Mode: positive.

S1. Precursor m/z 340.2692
87.045 (65) C4H7O2+
87.082 (45)
89.060 (527) C4H9O2+
97.053 (58)
103.076 (999) C5H11O2+
104.080 (62)
131.107 (108) C7H15O2+
133.086 (266)
147.101 (411) C7H15O3+ (C9H23NO3 lost)
149.073 (119)
151.089 (77)
175.135 (40)
177.115 (85)
193.100 (48)
243.071 (166)
253.164 (68) C11H25O6+ (C5H13N lost)
295.211 (74) C14H31O6+ (C2H7N lost)
340.269 (816) C16H38NO6+ precursor
Assignment: C16H38NO6+; most likely C16H34O6 as [M+NH4]+. No structure assigned. It comes off at 3.2 min.
Ranked candidates for C16H34O6 [M+NH4]+: 14% CCCCCOCCOCCOCCOCCOCCOC | 5% CC(C)OCCOCCOCCOCCOCCOC(C)C | 4% CCC(C)COCCOCCOCCOCCOCCOC | 77% not listed

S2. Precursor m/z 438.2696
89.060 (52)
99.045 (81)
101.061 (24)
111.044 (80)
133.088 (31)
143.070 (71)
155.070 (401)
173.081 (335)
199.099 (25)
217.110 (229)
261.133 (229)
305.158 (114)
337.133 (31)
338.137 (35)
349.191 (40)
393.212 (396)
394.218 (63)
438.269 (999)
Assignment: Mass differences fit C2H7N to 393.212. Formula candidates: C20H40NO9+ (63% of fragment height); C24H40NO4S+ (78% of fragment height). If C20H40NO9+: main product ions: 393.212 C18H33O9+, 261.133 C12H21O6+, 143.070 C7H11O3+, 111.044 C6H7O2+, 89.060 C4H9O2+. It comes off at 3.2 min.

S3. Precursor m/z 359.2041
89.061 (7)
103.076 (7) C5H11O2+
123.093 (5)
155.072 (5)
317.122 (6)
317.157 (103) C13H26NaO7+ (C3H6 lost)
318.161 (15)
359.204 (999) C16H32NaO7+ precursor
Assignment: C16H32NaO7+; most likely C16H32O7 as [M+Na]+. No structure assigned. It comes off at 3.2 min.
Ranked candidates for C16H32O7 [M+Na]+: 28% C=CCOCCOCCOCCOCCOCCOCCOC | 3% COCCOCCOCCOCCOCCCC(=O)OC(C)C (in silico) | 69% not listed

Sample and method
Organism or sample type: Homo sapiens
Instrument: Q Exactive
Study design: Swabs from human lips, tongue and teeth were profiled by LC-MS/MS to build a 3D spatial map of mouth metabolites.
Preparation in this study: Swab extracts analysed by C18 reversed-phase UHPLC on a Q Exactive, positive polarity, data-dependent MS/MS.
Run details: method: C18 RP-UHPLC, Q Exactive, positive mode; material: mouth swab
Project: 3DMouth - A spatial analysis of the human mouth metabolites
